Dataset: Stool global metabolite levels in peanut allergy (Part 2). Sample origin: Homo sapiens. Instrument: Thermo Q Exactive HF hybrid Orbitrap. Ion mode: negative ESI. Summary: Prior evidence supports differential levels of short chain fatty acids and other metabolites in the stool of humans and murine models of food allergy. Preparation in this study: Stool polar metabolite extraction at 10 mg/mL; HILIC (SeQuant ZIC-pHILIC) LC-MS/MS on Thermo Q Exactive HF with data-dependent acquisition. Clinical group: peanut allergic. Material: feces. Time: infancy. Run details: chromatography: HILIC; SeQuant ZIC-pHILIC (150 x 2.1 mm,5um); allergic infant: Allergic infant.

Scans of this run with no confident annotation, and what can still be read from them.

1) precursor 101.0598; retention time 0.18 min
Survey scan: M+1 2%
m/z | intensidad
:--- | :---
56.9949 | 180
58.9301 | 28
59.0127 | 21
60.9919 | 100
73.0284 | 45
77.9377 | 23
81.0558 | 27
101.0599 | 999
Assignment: Mass differences fit C2H4 to 73.0284, C3H6 to 59.0127.

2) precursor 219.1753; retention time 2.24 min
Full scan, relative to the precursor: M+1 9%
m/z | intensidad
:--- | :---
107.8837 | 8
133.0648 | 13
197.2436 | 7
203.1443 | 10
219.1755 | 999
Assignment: Likely formula C15H24O ([M-H]-, ion C15H23O-).

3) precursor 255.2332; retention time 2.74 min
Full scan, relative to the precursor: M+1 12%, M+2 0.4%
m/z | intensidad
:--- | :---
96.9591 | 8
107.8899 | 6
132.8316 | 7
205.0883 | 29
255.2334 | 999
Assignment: Composition C16H31O2-; not identified further.

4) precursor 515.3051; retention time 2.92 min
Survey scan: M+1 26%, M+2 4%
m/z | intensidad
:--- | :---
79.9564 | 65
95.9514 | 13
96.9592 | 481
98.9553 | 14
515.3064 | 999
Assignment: Likely formula C27H48O7S ([M-H]-, ion C27H47O7S-).

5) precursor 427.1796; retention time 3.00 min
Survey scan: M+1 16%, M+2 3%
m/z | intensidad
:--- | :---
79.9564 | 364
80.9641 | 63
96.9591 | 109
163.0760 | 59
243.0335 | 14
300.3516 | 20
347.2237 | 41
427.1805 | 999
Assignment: Ion formula probably C21H31O7S-. A better scan would help confirm this.

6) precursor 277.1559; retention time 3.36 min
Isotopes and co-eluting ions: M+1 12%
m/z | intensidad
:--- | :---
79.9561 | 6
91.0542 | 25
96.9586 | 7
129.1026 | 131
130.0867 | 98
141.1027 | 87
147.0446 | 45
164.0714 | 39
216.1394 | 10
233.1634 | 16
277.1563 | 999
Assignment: Composition C15H21N2O3-; not identified further. A better scan would help confirm this.

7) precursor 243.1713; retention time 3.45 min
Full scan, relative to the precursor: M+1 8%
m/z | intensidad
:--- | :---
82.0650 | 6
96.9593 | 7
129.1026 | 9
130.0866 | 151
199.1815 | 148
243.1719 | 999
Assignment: Ion formula probably C12H23N2O3-. This spectrum alone may not be enough to confirm it.

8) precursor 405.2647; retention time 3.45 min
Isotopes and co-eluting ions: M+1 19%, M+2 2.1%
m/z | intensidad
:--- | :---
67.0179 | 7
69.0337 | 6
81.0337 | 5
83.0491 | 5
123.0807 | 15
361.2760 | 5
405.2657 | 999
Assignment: Composition C24H37O5-; not identified further.

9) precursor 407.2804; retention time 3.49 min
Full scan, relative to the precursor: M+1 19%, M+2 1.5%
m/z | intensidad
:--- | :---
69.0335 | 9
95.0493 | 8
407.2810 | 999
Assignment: Ion formula probably C24H39O5-.

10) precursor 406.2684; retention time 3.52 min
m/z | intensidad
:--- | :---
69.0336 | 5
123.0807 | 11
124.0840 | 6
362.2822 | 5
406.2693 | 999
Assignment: Composition C24H37O5-; not identified further. What was isolated is the M+1 isotope of that ion.

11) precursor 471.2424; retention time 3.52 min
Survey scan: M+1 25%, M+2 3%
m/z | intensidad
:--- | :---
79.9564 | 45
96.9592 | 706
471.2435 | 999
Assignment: Ion formula probably C24H39O7S-. A better scan would help confirm this.

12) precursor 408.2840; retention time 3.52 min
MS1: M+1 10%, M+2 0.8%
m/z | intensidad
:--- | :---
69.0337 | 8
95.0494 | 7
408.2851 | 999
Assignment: Composition C24H39O5-; not identified further. What was isolated is the M+1 isotope of that ion.

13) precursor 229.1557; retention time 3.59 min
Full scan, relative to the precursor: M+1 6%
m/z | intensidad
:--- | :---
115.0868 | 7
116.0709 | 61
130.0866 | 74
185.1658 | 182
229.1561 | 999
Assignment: Likely formula C11H22N2O3 ([M-H]-, ion C11H21N2O3-). Likely class: Carboxylic acids and derivatives. A better scan would help confirm this.
Peak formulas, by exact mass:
229.1561: C11H21N2O3- precursor
185.1658: C10H21N2O- (loss of CO2)
Chance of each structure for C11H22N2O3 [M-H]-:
Leucylvaline, CC(C)CC(N)C(=O)NC(C(=O)O)C(C)C, p=0.24
H-Ile-Val-OH, CCC(C)C(N)C(=O)NC(C(=O)O)C(C)C, p=0.10
something else, p=0.66

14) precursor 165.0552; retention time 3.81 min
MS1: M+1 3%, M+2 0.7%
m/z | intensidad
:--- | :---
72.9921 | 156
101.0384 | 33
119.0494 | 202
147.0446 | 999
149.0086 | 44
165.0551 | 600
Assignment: Ion formula probably C9H9O3-. This spectrum alone may not be enough to confirm it.
Peak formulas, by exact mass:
165.0551: C9H9O3- precursor
147.0446: C9H7O2- (loss of H2O)

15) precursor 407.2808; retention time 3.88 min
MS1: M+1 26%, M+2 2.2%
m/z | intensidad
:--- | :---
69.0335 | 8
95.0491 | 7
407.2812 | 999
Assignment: Ion formula probably C24H39O5-.

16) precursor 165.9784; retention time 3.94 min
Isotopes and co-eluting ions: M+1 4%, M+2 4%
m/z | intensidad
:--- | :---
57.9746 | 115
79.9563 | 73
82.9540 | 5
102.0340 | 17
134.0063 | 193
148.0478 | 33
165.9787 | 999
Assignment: Composition C7H4NS2-; not identified further. A better scan would help confirm this.

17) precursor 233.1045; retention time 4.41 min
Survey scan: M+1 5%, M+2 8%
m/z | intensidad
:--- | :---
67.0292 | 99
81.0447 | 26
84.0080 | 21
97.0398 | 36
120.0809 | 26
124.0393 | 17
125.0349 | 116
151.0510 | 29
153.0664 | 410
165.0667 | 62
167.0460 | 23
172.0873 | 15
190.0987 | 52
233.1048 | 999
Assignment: Tentatively Cyclo(his-pro), O=C1C(Cc2cnc[nH]2)N=C(O)C2CCCN12 (C11H14N4O2, [M-H]-). This spectrum alone may not be enough to confirm it.
Peak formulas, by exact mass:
233.1048: C11H13N4O2- precursor
190.0987: C10H12N3O- (loss of HNCO)
165.0667: C8H9N2O2- (loss of C3H4N2)
153.0664: C7H9N2O2- (loss of C4H4N2)
151.0510: C7H7N2O2- (loss of C4H6N2)
Chance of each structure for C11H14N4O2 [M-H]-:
Cyclo(his-pro), O=C1C(Cc2cnc[nH]2)N=C(O)C2CCCN12, p=0.53
C=C1NC(=O)C(Cc2cnc[nH]2)N(CC)C1=O (in silico), p=0.03
something else, p=0.44

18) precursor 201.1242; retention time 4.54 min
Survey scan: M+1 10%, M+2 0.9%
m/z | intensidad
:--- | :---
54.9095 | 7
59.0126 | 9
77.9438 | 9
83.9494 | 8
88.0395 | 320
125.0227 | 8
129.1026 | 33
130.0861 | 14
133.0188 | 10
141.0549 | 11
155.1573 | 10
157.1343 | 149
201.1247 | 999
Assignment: Ion formula probably C9H17N2O3-. This spectrum alone may not be enough to confirm it.

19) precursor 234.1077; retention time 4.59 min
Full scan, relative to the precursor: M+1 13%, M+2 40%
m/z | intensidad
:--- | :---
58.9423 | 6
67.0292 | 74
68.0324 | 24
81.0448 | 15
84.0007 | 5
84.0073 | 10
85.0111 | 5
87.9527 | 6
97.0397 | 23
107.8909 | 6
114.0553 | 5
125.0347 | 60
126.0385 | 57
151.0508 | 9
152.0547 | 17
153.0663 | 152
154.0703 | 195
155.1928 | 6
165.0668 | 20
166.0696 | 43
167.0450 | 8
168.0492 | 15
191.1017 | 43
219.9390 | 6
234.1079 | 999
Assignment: Composition C11H13N4O2-; not identified further. What was isolated is the M+1 isotope of that ion.
